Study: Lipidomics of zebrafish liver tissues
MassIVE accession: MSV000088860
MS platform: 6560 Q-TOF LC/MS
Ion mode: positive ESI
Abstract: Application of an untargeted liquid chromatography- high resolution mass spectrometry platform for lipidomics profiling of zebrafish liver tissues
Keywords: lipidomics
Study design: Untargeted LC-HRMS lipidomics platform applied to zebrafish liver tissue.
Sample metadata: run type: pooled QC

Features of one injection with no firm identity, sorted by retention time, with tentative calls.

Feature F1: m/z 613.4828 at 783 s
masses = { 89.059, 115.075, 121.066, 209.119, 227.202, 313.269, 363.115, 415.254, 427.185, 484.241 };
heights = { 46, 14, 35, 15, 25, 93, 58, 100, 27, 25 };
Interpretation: Fragments with one fitting formula: 121.066 C8H9O+, 89.059 C4H9O2+. No confident formula. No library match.

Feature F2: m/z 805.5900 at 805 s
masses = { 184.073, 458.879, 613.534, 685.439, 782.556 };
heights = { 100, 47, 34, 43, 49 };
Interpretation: Tentatively the lipid SM 41:6;O4 (C46H83N2O8P, [M+H-H2O]+).

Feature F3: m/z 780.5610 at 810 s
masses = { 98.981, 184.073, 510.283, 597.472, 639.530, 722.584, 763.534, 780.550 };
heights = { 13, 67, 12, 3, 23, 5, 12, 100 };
assignment = ["", "", "", "", "C40H72NaO4+", "", "", "C42H80NNaO8P+ precursor"]
Interpretation: Best ion formula, uncertain: C42H80NNaO8P+. Another ion of the same compound would help confirm this.
